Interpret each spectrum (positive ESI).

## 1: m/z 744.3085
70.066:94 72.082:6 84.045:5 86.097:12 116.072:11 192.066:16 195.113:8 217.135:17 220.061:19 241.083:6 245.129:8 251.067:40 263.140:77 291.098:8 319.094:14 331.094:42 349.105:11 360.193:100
Fragments with one fitting formula: 116.072 C5H10NO2+, 86.097 C5H12N+, 84.045 C4H6NO+, 72.082 C4H10N+, 70.066 C4H8N+. Formula candidates: C38H47N3NaO11+, score 0.31. Observed at 493 s.

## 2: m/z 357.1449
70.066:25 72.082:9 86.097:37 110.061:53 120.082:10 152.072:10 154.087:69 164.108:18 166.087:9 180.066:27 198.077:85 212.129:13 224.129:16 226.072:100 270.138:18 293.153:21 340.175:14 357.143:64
Formula candidates: C19H21N2O5+, score 0.67. If right, neutral C19H20N2O5, [M+H]+. Under C19H21N2O5+: fragments: 226.072 C10H12NO5+, 198.077 C9H12NO4+, 180.066 C9H10NO3+, 166.087 C9H12NO2+, 164.108 C10H14NO+, 154.087 C8H12NO2+, 152.072 C8H10NO2+, 120.082 C8H10N+, 110.061 C6H8NO+, 86.097 C5H12N+, 72.082 C4H10N+, 70.066 C4H8N+. Observed at 493 s.

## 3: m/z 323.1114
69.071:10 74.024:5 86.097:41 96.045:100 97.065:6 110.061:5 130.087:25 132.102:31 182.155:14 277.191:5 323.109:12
Fragments with one fitting formula: 132.102 C6H14NO2+, 130.087 C6H12NO2+, 110.061 C6H8NO+, 97.065 C6H9O+, 96.045 C5H6NO+, 86.097 C5H12N+, 74.024 C2H4NO2+, 69.071 C5H9+. Formula candidates: C10H20N4O6P+, score 0.14. Observed at 493 s.

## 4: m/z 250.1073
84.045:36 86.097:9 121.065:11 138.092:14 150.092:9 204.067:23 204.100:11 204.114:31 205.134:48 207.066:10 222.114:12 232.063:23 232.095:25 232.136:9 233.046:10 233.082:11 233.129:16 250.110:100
Best ion formula, uncertain: C13H16NO4+. Another ion of the same compound would help confirm this. Observed at 493 s.
Peaks:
- 84.045: C4H6NO+
- 86.097: C5H12N+
- 121.065: C8H9O+
- 138.092: C8H12NO+
- 150.092: C9H12NO+
- 204.067: C11H10NO3+
- 207.066: C11H11O4+
- 222.114: C12H16NO3+
- 233.082: C13H13O4+
- 250.110: C13H16NO4+ precursor

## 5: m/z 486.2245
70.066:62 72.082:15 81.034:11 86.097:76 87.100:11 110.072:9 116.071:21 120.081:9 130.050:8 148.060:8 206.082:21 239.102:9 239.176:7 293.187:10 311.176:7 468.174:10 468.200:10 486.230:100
Fragments with one fitting formula: 130.050 C5H8NO3+, 120.081 C8H10N+, 116.071 C5H10NO2+, 110.072 C5H8N3+, 86.097 C5H12N+, 81.034 C5H5O+, 70.066 C4H8N+. Observed at 493 s.

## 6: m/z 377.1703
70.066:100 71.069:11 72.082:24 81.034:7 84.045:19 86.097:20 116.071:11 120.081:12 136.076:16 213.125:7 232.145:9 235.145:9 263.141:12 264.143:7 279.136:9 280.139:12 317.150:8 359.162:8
Formula candidates: C19H25N2O6+, score 0.84. If right, neutral C19H24N2O6, [M+H]+. Under C19H25N2O6+: assigned ions: 359.162 C19H23N2O5+, 317.150 C17H21N2O4+, 279.136 C14H19N2O4+, 263.141 C14H19N2O3+, 235.145 C13H19N2O2+, 213.125 C10H17N2O3+, 136.076 C8H10NO+, 120.081 C8H10N+, 116.071 C5H10NO2+, 86.097 C5H12N+, 84.045 C4H6NO+, 81.034 C5H5O+, 72.082 C4H10N+, 70.066 C4H8N+. Observed at 494 s.

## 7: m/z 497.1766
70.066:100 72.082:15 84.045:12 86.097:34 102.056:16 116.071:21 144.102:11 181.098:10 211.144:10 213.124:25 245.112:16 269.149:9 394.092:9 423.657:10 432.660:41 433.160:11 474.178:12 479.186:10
Fragments with one fitting formula: 144.102 C7H14NO2+, 116.071 C5H10NO2+, 102.056 C4H8NO2+, 86.097 C5H12N+, 84.045 C4H6NO+, 72.082 C4H10N+, 70.066 C4H8N+. Observed at 494 s.

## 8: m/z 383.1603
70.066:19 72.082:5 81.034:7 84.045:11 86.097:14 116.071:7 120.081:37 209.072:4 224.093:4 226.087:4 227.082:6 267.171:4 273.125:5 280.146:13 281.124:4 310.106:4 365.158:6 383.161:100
Best ion formula, uncertain: C21H23N2O5+. A better scan would help confirm this. Observed at 494 s.
Peaks:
- 70.066: C4H8N+
- 72.082: C4H10N+
- 81.034: C5H5O+
- 84.045: C4H6NO+
- 86.097: C5H12N+
- 116.071: C5H10NO2+
- 120.081: C8H10N+
- 209.072: C13H9N2O+
- 224.093: C11H14NO4+
- 226.087: C14H12NO2+
- 227.082: C13H11N2O2+
- 273.125: C15H17N2O3+
- 383.161: C21H23N2O5+ precursor

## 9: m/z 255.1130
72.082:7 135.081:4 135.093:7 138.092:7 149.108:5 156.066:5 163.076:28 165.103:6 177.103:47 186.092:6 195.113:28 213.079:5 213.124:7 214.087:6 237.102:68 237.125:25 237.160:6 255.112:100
Fragments with one fitting formula: 149.108 C9H13N2+, 135.093 C8H11N2+, 135.081 C9H11O+, 72.082 C4H10N+. Observed at 494 s.

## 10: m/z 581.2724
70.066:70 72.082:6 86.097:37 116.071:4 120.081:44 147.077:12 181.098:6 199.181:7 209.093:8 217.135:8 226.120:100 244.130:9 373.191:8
Fragments with one fitting formula: 147.077 C5H11N2O3+, 120.081 C8H10N+, 86.097 C5H12N+, 72.082 C4H10N+, 70.066 C4H8N+. Observed at 494 s.

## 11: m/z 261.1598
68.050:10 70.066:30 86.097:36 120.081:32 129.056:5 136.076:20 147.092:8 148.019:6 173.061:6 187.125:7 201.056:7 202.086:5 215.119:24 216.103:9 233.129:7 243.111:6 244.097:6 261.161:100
Best ion formula, uncertain: C15H21N2O2+. Observed at 494 s.
Peaks:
- 68.050: C4H6N+
- 70.066: C4H8N+
- 86.097: C5H12N+
- 120.081: C8H10N+
- 136.076: C8H10NO+
- 147.092: C9H11N2+
- 173.061: C11H9O2+
- 202.086: C12H12NO2+
- 215.119: C13H15N2O+
- 216.103: C13H14NO2+
- 233.129: C13H17N2O2+
- 261.161: C15H21N2O2+ precursor

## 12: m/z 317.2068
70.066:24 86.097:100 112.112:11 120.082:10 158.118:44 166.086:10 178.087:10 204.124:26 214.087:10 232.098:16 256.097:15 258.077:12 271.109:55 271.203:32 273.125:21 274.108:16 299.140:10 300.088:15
Best ion formula, uncertain: C15H29N2O5+. Observed at 495 s.
Peaks:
- 70.066: C4H8N+
- 86.097: C5H12N+
- 112.112: C7H14N+
- 120.082: C8H10N+
- 158.118: C8H16NO2+
- 166.086: C9H12NO2+
- 204.124: C9H18NO4+
- 271.203: C14H27N2O3+

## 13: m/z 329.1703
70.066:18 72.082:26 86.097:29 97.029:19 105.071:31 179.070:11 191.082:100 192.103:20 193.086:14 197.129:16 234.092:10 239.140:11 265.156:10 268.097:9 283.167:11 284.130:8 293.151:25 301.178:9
Best ion formula, uncertain: C15H25N2O6+. A better scan would help confirm this. Observed at 495 s.
Peaks:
- 70.066: C4H8N+
- 72.082: C4H10N+
- 86.097: C5H12N+
- 97.029: C5H5O2+
- 105.071: C8H9+
- 179.070: C10H11O3+
- 192.103: C11H14NO2+
- 197.129: C10H17N2O2+
- 239.140: C12H19N2O3+
- 265.156: C14H21N2O3+
- 283.167: C14H23N2O4+
- 293.151: C15H21N2O4+
- 301.178: C14H25N2O5+

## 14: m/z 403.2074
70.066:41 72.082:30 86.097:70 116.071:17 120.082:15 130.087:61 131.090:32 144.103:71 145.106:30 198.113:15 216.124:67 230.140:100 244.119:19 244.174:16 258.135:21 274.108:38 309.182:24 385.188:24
Fragments with one fitting formula: 144.103 C7H14NO2+, 130.087 C6H12NO2+, 120.082 C8H10N+, 116.071 C5H10NO2+, 86.097 C5H12N+. Formula candidates: C18H31N2O8+, score 0.40. Observed at 495 s.

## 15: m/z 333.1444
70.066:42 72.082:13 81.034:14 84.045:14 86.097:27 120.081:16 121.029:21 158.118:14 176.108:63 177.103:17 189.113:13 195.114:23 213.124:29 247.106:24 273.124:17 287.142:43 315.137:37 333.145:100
C17H21N2O5+; most likely C17H20N2O5 as [M+H]+. No structure assigned. Observed at 495 s.
Peaks:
- 70.066: C4H8N+
- 72.082: C4H10N+
- 81.034: C5H5O+
- 84.045: C4H6NO+
- 86.097: C5H12N+
- 120.081: C8H10N+
- 121.029: C7H5O2+
- 158.118: C8H16NO2+
- 176.108: C11H14NO+
- 177.103: C10H13N2O+
- 189.113: C9H17O4+
- 195.114: C10H15N2O2+
- 213.124: C10H17N2O3+
- 273.124: C15H17N2O3+
- 333.145: C17H21N2O5+ precursor

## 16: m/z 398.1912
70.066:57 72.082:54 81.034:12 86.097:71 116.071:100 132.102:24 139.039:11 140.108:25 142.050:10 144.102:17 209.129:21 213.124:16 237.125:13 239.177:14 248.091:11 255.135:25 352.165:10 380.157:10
C18H28N3O7+; most likely C18H27N3O7 as [M+H]+. No structure assigned. Observed at 495 s.
Peaks:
- 70.066: C4H8N+
- 72.082: C4H10N+
- 81.034: C5H5O+
- 86.097: C5H12N+
- 116.071: C5H10NO2+
- 132.102: C6H14NO2+
- 139.039: C7H7O3+
- 140.108: C8H14NO+
- 142.050: C6H8NO3+
- 144.102: C7H14NO2+
- 209.129: C11H17N2O2+
- 213.124: C10H17N2O3+
- 237.125: C12H17N2O3+
- 239.177: C13H23N2O2+
- 255.135: C12H19N2O4+
- 352.165: C17H24N2O6+•

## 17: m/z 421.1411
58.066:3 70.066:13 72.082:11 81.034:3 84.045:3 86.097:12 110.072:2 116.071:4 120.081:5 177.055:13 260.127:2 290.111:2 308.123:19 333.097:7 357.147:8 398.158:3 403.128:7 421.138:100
Fragments with one fitting formula: 116.071 C5H10NO2+, 110.072 C5H8N3+, 86.097 C5H12N+, 84.045 C4H6NO+, 81.034 C5H5O+, 72.082 C4H10N+, 70.066 C4H8N+, 58.066 C3H8N+. Observed at 495 s.

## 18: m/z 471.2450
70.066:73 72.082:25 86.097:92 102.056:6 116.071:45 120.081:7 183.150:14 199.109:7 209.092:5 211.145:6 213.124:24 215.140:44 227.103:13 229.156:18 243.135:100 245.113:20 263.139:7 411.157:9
C21H35N4O8+; most likely C21H34N4O8 as [M+H]+. No structure assigned. Observed at 495 s.
Peaks:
- 70.066: C4H8N+
- 72.082: C4H10N+
- 86.097: C5H12N+
- 102.056: C4H8NO2+
- 116.071: C5H10NO2+
- 120.081: C8H10N+
- 183.150: C10H19N2O+
- 199.109: C9H15N2O3+
- 211.145: C11H19N2O2+
- 213.124: C10H17N2O3+
- 215.140: C10H19N2O3+
- 227.103: C10H15N2O4+
- 229.156: C11H21N2O3+
- 243.135: C11H19N2O4+
- 263.139: C14H19N2O3+

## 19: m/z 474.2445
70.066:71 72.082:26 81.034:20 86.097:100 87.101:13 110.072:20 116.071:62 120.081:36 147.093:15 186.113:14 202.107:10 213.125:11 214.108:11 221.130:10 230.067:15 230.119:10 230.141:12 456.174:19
Fragments with one fitting formula: 147.093 C9H11N2+, 120.081 C8H10N+, 116.071 C5H10NO2+, 110.072 C5H8N3+, 86.097 C5H12N+, 81.034 C5H5O+, 70.066 C4H8N+. Formula candidates: C21H36N3O9+, score 0.39. Observed at 495 s.

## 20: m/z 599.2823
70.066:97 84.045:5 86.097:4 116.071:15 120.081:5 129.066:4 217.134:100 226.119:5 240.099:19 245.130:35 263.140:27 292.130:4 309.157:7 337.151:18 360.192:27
Best ion formula, uncertain: C29H39N6O8+. Observed at 495 s.
Peaks:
- 70.066: C4H8N+
- 84.045: C4H6NO+
- 86.097: C5H12N+
- 116.071: C5H10NO2+
- 120.081: C8H10N+
- 129.066: C5H9N2O2+
- 217.134: C13H17N2O+
- 226.119: C10H16N3O3+
- 240.099: C10H14N3O4+
- 245.130: C14H17N2O2+
- 263.140: C14H19N2O3+
- 292.130: C14H18N3O4+
- 337.151: C15H21N4O5+
- 360.192: C19H26N3O4+

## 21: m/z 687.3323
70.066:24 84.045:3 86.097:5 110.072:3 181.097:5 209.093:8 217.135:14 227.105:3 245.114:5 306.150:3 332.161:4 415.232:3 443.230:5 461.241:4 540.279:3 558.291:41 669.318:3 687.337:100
C31H48N6NaO10+; most likely C31H48N6O10 as [M+Na]+. No structure assigned. Another ion of the same compound would help confirm this. Observed at 496 s.
Peaks:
- 70.066: C4H8N+
- 84.045: C4H6NO+
- 86.097: C5H12N+
- 110.072: C5H8N3+
- 181.097: C9H13N2O2+
- 209.093: C10H13N2O3+
- 217.135: C13H17N2O+
- 245.114: C10H17N2O5+
- 306.150: C20H20NO2+
- 332.161: C17H22N3O4+
- 540.279: C25H43NNaO10+
- 558.291: C26H41N5NaO7+
- 687.337: C31H48N6NaO10+ precursor

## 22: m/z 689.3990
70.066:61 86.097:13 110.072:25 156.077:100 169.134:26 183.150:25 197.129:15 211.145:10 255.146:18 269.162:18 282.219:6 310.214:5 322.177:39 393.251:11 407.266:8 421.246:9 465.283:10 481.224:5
Fragments with one fitting formula: 169.134 C9H17N2O+, 156.077 C6H10N3O2+, 110.072 C5H8N3+, 86.097 C5H12N+, 70.066 C4H8N+. Observed at 496 s.

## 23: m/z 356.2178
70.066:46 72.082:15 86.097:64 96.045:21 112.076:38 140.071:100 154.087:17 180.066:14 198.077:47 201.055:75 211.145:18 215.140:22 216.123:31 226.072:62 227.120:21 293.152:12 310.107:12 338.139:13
C17H30N3O5+; most likely C17H29N3O5 as [M+H]+. No structure assigned. Observed at 496 s.
Peaks:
- 70.066: C4H8N+
- 72.082: C4H10N+
- 86.097: C5H12N+
- 96.045: C5H6NO+
- 112.076: C6H10NO+
- 140.071: C7H10NO2+
- 154.087: C8H12NO2+
- 180.066: C9H10NO3+
- 198.077: C9H12NO4+
- 211.145: C11H19N2O2+
- 215.140: C10H19N2O3+
- 216.123: C10H18NO4+
- 226.072: C10H12NO5+
- 293.152: C15H21N2O4+

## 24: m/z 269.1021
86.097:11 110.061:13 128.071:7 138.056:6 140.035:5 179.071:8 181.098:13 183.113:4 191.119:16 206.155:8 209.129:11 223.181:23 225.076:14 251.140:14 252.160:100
Fragments with one fitting formula: 138.056 C7H8NO2+, 128.071 C6H10NO2+, 110.061 C6H8NO+, 86.097 C5H12N+. Observed at 496 s.

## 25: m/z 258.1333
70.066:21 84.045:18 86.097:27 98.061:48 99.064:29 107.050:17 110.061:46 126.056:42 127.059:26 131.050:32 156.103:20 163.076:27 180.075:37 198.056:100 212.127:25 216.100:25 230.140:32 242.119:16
Best ion formula, uncertain: C12H20NO5+. Observed at 496 s.
Peaks:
- 70.066: C4H8N+
- 84.045: C4H6NO+
- 86.097: C5H12N+
- 98.061: C5H8NO+
- 107.050: C7H7O+
- 110.061: C6H8NO+
- 126.056: C6H8NO2+
- 131.050: C9H7O+
- 156.103: C8H14NO2+
- 163.076: C10H11O2+
- 230.140: C11H20NO4+

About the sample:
Source given for the study: cereal vinegar sediment (food)
MS platform: Q Exactive HF-X
Extract: 80% methanol
Method: positive mode, HSS T3, Q Exactive HF-X
Material: cereal vinegar sediment
Study: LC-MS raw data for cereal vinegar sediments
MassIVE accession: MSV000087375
